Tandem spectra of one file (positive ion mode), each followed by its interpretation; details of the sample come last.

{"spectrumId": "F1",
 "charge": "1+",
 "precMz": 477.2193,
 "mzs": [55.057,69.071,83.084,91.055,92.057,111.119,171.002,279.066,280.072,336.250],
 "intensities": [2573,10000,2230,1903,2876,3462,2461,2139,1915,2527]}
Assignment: Ion formula C27H34NaO6+; adduct and structure open. A better scan would help confirm this. Retention time: 2.8 min.

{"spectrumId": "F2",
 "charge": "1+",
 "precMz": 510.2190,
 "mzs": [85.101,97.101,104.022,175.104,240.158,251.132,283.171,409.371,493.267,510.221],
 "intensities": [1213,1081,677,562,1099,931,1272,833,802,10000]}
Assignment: Low-mass fragments fit 97.101 C7H13+, 85.101 C6H13+. Formula: undetermined. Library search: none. Retention time: 2.8 min.

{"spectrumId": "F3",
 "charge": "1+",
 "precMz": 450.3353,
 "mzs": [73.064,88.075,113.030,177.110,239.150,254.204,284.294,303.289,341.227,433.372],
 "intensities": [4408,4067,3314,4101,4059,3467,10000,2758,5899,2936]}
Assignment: Low-mass fragments fit 88.075 C4H10NO+. Formula: undetermined. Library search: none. Retention time: 2.8 min.

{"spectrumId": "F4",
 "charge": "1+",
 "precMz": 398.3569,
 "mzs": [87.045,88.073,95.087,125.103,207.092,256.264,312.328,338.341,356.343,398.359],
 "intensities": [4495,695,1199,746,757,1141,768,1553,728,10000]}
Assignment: Low-mass fragments fit 95.087 C7H11+, 87.045 C4H7O2+. Formula: undetermined. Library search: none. Retention time: 2.8 min.

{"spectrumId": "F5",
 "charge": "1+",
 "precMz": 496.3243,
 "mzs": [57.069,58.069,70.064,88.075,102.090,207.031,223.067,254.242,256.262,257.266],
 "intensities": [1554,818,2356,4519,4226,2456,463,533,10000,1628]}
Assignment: Low-mass fragments fit 88.075 C4H10NO+, 70.064 C4H8N+, 57.069 C4H9+. Possible markers: 70.064 (proline immonium). Formula: undetermined. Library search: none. Retention time: 2.9 min.

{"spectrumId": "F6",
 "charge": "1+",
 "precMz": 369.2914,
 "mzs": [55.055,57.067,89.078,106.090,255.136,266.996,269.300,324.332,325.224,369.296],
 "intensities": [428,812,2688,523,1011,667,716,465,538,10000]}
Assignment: Reads as siloxane background ion. A better scan would help confirm this. Retention time: 2.9 min.

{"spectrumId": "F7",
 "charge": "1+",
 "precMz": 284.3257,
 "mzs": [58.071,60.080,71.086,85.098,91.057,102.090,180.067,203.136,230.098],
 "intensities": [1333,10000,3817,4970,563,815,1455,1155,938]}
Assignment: Low-mass fragments fit 71.086 C5H11+, 60.080 C3H10N+. Formula: undetermined. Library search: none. Retention time: 2.9 min.

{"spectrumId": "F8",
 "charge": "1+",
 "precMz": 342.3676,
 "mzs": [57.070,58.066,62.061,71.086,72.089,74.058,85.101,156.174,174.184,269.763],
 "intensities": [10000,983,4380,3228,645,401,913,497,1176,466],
 "ion": ["C4H9+","C3H8N+","C2H8NO+","C5H11+","","C3H8NO+","C6H13+","C10H22N+","C10H24NO+",""]}
Assignment: C22H48NO+; most likely C22H47NO as [M+H]+. No structure assigned. Retention time: 2.9 min.

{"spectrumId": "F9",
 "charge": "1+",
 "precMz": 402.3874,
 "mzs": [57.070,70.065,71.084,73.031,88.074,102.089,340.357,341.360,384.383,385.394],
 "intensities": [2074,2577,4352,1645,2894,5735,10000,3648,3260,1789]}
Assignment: Low-mass fragments fit 71.084 C5H11+, 70.065 C4H8N+, 57.070 C4H9+. Possible markers: 70.065 (proline immonium). Formula: undetermined. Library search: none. Retention time: 2.9 min.

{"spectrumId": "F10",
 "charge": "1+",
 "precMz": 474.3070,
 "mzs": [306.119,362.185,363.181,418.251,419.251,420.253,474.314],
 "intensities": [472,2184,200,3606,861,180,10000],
 "ion": ["","C20H29NO3P+","","C24H37NO3P+ (C4H8 lost)","","","precursor"]}
Assignment: Tentative composition C28H45NO3P+. Retention time: 2.9 min.
Chance of each structure for C28H44NO3P [M+H]+: CC(C)(C)c1ccc(OP(N)(=O)Oc2ccc(C(C)(C)C)cc2C(C)(C)C)c(C(C)(C)C)c1 (in silico), p=0.13; something else, p=0.87

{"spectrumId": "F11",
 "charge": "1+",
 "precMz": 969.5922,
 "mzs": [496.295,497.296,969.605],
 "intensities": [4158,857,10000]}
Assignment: Tentative composition C56H88N2NaO6P2+. This ion alone may not settle the call. Retention time: 2.9 min.

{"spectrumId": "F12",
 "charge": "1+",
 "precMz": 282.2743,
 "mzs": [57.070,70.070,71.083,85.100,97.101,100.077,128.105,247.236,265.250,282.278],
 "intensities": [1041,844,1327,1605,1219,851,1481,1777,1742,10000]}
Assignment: Neutral losses: H2O + NH3 to 247.236. Low-mass fragments fit 57.070 C4H9+. Formula: undetermined. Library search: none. Retention time: 3.0 min.

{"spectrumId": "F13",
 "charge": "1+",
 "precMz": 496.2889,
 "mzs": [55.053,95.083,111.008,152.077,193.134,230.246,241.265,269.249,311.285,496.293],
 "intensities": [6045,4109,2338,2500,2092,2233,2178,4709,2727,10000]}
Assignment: Tentative composition C28H44NNaO3P+. This ion alone may not settle the call. Retention time: 3.1 min.

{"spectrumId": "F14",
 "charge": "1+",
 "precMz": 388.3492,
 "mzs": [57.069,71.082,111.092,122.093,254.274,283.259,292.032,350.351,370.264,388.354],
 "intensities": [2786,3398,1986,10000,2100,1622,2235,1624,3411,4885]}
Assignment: Low-mass fragments fit 111.092 C6H11N2+, 57.069 C4H9+. Formula: undetermined. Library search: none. Retention time: 3.3 min.

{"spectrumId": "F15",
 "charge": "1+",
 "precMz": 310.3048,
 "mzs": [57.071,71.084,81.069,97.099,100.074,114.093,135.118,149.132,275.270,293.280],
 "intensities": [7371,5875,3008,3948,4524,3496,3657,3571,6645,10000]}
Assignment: Neutral losses: NH3 to 293.280, H2O + NH3 to 275.270. Low-mass fragments fit 71.084 C5H11+, 57.071 C4H9+. Formula: undetermined. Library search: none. Retention time: 3.3 min.

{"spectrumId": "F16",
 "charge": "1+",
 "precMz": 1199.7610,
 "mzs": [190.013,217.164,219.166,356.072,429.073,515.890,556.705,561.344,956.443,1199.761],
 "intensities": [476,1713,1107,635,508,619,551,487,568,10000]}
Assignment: Ion formula C73H108NaO12+; adduct and structure open. A better scan would help confirm this. Retention time: 3.4 min.

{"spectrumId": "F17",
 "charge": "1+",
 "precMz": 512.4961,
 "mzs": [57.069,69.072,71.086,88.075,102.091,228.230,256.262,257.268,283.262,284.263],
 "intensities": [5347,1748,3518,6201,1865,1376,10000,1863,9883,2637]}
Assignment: Low-mass fragments fit 88.075 C4H10NO+, 71.086 C5H11+, 57.069 C4H9+. Formula: undetermined. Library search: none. Retention time: 3.4 min.

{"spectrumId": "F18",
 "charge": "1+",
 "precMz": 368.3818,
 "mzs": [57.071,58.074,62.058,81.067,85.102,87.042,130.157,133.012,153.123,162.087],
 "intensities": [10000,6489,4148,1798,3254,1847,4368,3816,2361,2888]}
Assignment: Low-mass fragments fit 85.102 C6H13+, 62.058 C2H8NO+, 57.071 C4H9+. Formula: undetermined. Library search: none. Retention time: 3.4 min.

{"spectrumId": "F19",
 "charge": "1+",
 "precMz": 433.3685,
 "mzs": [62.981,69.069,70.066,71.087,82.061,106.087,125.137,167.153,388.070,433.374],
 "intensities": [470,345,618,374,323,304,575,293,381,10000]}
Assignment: Low-mass fragments fit 106.087 C4H12NO2+, 70.066 C4H8N+, 69.069 C5H9+. Possible markers: 70.066 (proline immonium). Formula: undetermined. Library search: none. Retention time: 3.5 min.

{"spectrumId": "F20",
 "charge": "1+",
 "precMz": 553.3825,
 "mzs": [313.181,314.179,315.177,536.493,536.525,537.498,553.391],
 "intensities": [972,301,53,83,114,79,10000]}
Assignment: Tentative composition C30H58NaO5S+. Retention time: 3.5 min.
Chance of each structure for C30H58O5S [M+Na]+: Didodecyl 3,3'-sulphinylbispropionate, CCCCCCCCCCCCOC(=O)CC[S+]([O-])CCC(=O)OCCCCCCCCCCCC, p=0.37; something else, p=0.63

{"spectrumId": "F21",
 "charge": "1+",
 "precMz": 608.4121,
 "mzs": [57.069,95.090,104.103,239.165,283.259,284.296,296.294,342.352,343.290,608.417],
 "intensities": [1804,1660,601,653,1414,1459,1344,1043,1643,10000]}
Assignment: Tentative composition C36H60NNaO3P+. This ion alone may not settle the call. Retention time: 3.6 min.

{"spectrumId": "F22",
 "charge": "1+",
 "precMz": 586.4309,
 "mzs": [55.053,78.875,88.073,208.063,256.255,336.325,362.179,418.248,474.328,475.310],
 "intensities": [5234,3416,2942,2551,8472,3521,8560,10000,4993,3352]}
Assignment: Tentative composition C36H61NO3P+. A better scan would help confirm this. Retention time: 3.6 min.

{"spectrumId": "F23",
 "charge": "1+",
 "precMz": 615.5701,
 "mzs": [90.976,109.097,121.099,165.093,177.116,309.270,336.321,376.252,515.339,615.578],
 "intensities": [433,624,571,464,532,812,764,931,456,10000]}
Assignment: Formula: undetermined. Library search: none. Retention time: 3.6 min.

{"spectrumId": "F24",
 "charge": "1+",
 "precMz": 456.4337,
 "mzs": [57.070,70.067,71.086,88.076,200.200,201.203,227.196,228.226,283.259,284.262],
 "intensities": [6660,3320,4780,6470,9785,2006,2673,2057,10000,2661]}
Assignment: Low-mass fragments fit 88.076 C4H10NO+, 71.086 C5H11+, 57.070 C4H9+. Formula: undetermined. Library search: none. Retention time: 3.7 min.

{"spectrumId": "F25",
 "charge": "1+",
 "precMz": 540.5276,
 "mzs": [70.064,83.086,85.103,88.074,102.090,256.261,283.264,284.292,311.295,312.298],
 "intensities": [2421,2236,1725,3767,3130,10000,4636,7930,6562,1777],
 "ion": ["C4H8N+","C6H11+","","C4H10NO+","C5H12NO+","C16H34NO+","C18H35O2+","C18H38NO+","C20H39O2+",""]}
Assignment: Tentative composition C34H70NO3+. A better scan would help confirm this. Retention time: 3.7 min.

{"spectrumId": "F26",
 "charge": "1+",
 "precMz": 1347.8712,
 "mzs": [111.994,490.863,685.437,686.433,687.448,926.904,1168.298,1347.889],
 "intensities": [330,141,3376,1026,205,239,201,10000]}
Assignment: Ion formula C84H126NaO8P2+; adduct and structure open. This ion alone may not settle the call. Retention time: 3.9 min.

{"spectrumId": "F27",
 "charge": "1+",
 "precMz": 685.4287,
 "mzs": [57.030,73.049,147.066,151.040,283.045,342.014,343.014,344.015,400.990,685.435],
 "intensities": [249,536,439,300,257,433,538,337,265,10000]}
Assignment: Ion formula C42H63NaO4P+; adduct and structure open. This ion alone may not settle the call. Retention time: 3.9 min.

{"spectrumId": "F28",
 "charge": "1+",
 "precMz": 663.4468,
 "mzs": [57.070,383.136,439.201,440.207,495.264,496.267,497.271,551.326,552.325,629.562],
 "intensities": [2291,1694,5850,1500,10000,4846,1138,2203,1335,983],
 "ion": ["C4H9+ (piece *C(C)(C)C)","C22H24O4P+","C26H32O4P+","","C30H40O4P+","","","C34H48O4P+","",""]}
Assignment: [M+H]+ of C42H63O4P, probably Tris(2,4-di-tert-butylphenyl)phosphate, CC(C)(C)c1ccc(OP(=O)(Oc2ccc(C(C)(C)C)cc2C(C)(C)C)Oc2ccc(C(C)(C)C)cc2C(C)(C)C)c(C(C)(C)C)c1. Class: Organic phosphoric acids and derivatives. Retention time: 3.9 min.
Chance of each structure for C42H63O4P [M+H]+: Tris(2,4-di-tert-butylphenyl)phosphate, CC(C)(C)c1ccc(OP(=O)(Oc2ccc(C(C)(C)C)cc2C(C)(C)C)Oc2ccc(C(C)(C)C)cc2C(C)(C)C)c(C(C)(C)C)c1, p=0.80; something else, p=0.20

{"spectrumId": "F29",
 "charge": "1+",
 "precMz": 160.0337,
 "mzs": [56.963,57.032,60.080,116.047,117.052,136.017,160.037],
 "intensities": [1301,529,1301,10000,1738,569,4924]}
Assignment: Low-mass fragments fit 57.032 C3H5O+. Formula: undetermined. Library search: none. Retention time: 4.0 min.

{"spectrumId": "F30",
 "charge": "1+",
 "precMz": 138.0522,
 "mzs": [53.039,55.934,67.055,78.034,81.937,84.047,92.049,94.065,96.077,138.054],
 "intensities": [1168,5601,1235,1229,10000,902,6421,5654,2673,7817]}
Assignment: Ion formula C7H8NO2+; adduct and structure open. Retention time: 4.1 min.

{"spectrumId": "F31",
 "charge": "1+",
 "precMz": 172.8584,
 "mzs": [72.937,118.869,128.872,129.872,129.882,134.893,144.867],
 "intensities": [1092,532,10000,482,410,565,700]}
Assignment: Reads as inorganic or metal-containing ion. Retention time: 4.1 min.

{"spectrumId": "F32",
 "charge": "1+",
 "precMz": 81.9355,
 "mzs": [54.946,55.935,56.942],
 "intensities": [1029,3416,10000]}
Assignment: Reads as inorganic or metal-containing ion. Retention time: 4.2 min.

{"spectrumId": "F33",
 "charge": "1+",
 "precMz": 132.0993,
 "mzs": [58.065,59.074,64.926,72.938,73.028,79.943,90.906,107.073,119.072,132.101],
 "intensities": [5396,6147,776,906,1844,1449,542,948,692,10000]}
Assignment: Low-mass fragments fit 58.065 C3H8N+. Formula: undetermined. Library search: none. Retention time: 4.2 min.

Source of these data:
Species: Antarctic bacteria
Mass spectrometer: Agilent QTOF
Medium: YEME
Treatment: untreated control
Dataset: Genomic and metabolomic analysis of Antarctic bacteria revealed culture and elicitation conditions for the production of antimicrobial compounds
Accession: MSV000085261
